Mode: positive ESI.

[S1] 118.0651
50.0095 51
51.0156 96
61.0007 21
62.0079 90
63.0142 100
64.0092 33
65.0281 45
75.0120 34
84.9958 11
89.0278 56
Best ion formula, uncertain: C8H8N+. Some main peaks are unassigned, so the spectrum may be mixed. Retention 1.4 min.

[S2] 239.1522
65.0387 30 C5H5+
77.0374 55 C6H5+
89.0350 30
113.0371 48 C9H5+
115.0521 100
127.0532 49 C10H7+
128.0551 36
140.0478 79 C10H6N+ (C6H13N lost)
154.0647 91 C11H8N+ (C5H11N lost)
181.0737 33 C12H9N2+ (C4H10 lost)
Best ion formula, uncertain: C16H19N2+. Retention 1.6 min.

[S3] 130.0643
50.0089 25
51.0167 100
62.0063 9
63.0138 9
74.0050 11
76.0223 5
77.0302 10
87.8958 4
Best ion formula, uncertain: C9H8N+. Some main peaks are unassigned, so the spectrum may be mixed. Retention 1.2 min.

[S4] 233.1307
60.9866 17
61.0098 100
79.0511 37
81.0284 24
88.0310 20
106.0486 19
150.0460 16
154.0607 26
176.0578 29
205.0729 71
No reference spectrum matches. No formula scored well. Retention 1.5 min.

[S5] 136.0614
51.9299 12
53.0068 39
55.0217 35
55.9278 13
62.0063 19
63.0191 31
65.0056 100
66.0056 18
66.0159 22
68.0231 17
Best ion formula, uncertain: C5H6N5+. A better scan would help confirm this. Some main peaks are unassigned, so the spectrum may be mixed. Retention 1.1 min.

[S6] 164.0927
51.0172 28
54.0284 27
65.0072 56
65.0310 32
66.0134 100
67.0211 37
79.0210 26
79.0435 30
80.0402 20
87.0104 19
Ion formula C7H10N5+; adduct and structure open. A better scan would help confirm this. Some main peaks are unassigned, so the spectrum may be mixed. Retention 1.2 min.

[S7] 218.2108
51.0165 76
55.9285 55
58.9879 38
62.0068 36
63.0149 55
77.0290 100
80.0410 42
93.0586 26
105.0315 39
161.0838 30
Best ion formula, uncertain: C12H28NO2+. A better scan would help confirm this. Some main peaks are unassigned, so the spectrum may be mixed. Retention 1.4 min.

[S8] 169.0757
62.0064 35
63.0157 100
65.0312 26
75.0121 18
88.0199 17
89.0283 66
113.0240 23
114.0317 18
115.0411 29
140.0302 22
Ion formula C11H9N2+; adduct and structure open. A better scan would help confirm this. Some main peaks are unassigned, so the spectrum may be mixed. Retention 1.0 min.

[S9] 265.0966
113.0265 42
115.0407 28
127.0366 25
140.0333 92
151.0392 29
178.0475 31
179.0488 22 C13H7O+ (C3H6N2O lost)
205.0522 100
206.0574 27
219.0661 49
Ion C16H13N2O2+, likely [M+H]+ of C16H12N2O2; structure open. A better scan would help confirm this. Retention 1.3 min.
Structure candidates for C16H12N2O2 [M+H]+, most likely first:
- Perlolyrine, OCc1ccc(-c2nccc3c2[nH]c2ccccc23)o1 0.24
- OCc1ccc(-c2nccc3[nH]c4ccccc4c23)o1 0.04
- [2-(9H-pyrido[3,4-b]indol-1-yl)furan-3-yl]methanol, OCc1ccoc1-c1nccc2c1[nH]c1ccccc12 0.04
- 2-(1H-indolizino[8,7-b]indol-2-yl)acetic acid, O=C(O)CC1=Cn2ccc3c4ccccc4nc-3c2C1 0.03
- not listed 0.65

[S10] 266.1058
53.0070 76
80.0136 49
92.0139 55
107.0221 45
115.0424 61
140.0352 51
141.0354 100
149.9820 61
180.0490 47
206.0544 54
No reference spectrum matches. No formula scored well. By mass alone: 80.0136 C4H2NO+. Retention 1.2 min.

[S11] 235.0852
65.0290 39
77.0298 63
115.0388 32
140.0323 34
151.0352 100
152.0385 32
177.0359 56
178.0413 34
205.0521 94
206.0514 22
Ion formula C15H11N2O+; adduct and structure open. A better scan would help confirm this. Some main peaks are unassigned, so the spectrum may be mixed. Retention 1.4 min.

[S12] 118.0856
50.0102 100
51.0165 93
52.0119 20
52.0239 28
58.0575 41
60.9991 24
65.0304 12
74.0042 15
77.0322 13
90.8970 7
Ion formula C5H12NO2+; adduct and structure open. A better scan would help confirm this. Some main peaks are unassigned, so the spectrum may be mixed. Retention 1.4 min.

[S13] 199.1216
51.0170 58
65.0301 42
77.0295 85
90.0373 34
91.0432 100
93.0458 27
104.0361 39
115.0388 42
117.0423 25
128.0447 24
Ion formula C13H15N2+; adduct and structure open. A better scan would help confirm this. Some main peaks are unassigned, so the spectrum may be mixed. Retention 1.2 min.

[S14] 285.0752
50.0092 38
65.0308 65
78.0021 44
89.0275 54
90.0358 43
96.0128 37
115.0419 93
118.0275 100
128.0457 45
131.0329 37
Ion formula C16H13O5+; adduct and structure open. A better scan would help confirm this. Some main peaks are unassigned, so the spectrum may be mixed. Retention 1.5 min.

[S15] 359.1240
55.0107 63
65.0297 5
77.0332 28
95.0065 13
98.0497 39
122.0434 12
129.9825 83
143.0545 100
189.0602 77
Ion formula C22H16N4Na+; adduct and structure open. This ion alone may not settle the call. Some main peaks are unassigned, so the spectrum may be mixed. Retention 1.1 min.

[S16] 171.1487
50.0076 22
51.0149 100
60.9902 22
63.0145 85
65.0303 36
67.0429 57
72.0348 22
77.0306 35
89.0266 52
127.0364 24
Best ion formula, uncertain: C9H19N2O+. A better scan would help confirm this. Some main peaks are unassigned, so the spectrum may be mixed. Retention 1.6 min.

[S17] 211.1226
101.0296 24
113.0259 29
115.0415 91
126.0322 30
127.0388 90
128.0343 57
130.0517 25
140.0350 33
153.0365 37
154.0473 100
Best ion formula, uncertain: C14H15N2+. A better scan would help confirm this. Some main peaks are unassigned, so the spectrum may be mixed. Retention 1.3 min.

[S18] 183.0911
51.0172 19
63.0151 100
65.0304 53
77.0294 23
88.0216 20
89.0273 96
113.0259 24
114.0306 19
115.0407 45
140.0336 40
Best ion formula, uncertain: C12H11N2+. A better scan would help confirm this. Some main peaks are unassigned, so the spectrum may be mixed. Retention 1.1 min.

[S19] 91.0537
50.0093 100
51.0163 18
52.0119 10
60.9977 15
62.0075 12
Best ion formula, uncertain: C7H7+. Possibly formed in the source. Some main peaks are unassigned, so the spectrum may be mixed. Retention 1.3 min.

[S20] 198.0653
51.0234 100 C4H3+
62.0146 7
64.0168 9 C4H2N+
67.0279 7 C3H3N2+
74.0134 11
75.0213 8
77.0385 54 C6H5+
78.0464 17
88.0257 8
89.0353 13
Best ion formula, uncertain: C11H8N3O+. Possibly formed in the source. Retention 1.3 min.

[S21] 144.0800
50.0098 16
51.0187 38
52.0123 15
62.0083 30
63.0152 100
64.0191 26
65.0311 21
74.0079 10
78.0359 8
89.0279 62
Ion formula C10H10N+; adduct and structure open. A better scan would help confirm this. Some main peaks are unassigned, so the spectrum may be mixed. Retention 1.4 min.

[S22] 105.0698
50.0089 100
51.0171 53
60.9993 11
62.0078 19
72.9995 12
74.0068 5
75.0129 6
Ion formula C8H9+; adduct and structure open. Some main peaks are unassigned, so the spectrum may be mixed. Retention 1.4 min.

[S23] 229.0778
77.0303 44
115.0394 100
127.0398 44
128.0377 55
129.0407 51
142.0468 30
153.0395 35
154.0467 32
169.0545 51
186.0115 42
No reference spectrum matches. No formula scored well. Precursor loses C2H5NO2 to 154.0467. Retention 1.4 min.

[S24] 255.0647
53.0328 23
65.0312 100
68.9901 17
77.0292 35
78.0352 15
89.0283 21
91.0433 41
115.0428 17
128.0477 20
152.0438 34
Ion formula C15H11O4+; adduct and structure open. A better scan would help confirm this. Some main peaks are unassigned, so the spectrum may be mixed. Retention 1.4 min.

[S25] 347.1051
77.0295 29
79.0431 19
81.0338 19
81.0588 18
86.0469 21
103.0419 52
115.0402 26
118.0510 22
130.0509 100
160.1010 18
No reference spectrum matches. Candidate ion formulas, none certain: C17H19N2O4S+ (75% of fragment height). Retention 1.2 min.

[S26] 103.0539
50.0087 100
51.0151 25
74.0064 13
Ion formula C8H7+; adduct and structure open. This ion alone may not settle the call. Some main peaks are unassigned, so the spectrum may be mixed. Retention 1.0 min.

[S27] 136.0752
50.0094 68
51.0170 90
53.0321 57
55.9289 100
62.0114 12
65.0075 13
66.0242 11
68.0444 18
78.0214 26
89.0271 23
Best ion formula, uncertain: C8H10NO+. A better scan would help confirm this. Some main peaks are unassigned, so the spectrum may be mixed. Retention 1.2 min.

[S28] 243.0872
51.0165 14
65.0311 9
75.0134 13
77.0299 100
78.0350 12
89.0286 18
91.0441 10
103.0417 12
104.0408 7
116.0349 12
Ion formula C12H11N4O2+; adduct and structure open. A better scan would help confirm this. Some main peaks are unassigned, so the spectrum may be mixed. Retention 1.3 min.

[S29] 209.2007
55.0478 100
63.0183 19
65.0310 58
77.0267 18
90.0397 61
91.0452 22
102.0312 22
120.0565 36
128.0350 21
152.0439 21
Best ion formula, uncertain: C13H25N2+. A better scan would help confirm this. Some main peaks are unassigned, so the spectrum may be mixed. Retention 1.5 min.

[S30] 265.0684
53.0373 39
77.0343 65
78.0301 49
102.0436 34
114.0310 100
137.0291 34
140.0484 57 C10H6N+
151.0510 84
152.0585 49
205.0761 48
[M+Na]+ of C12H10N4O2, probably lumichrome, Cc1cc2nc3[nH]c(=O)[nH]c(=O)c3nc2cc1C. This ion alone may not settle the call. Retention 1.3 min.

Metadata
Organism: Antarctic bacteria
Instrument: Agilent QTOF
Study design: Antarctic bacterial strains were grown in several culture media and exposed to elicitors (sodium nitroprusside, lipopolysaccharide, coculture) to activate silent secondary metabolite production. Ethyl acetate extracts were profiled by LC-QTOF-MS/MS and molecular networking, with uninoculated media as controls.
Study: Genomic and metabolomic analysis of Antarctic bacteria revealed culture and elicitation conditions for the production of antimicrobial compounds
Tags: Metabolome, Antarctic, Bacteria
MassIVE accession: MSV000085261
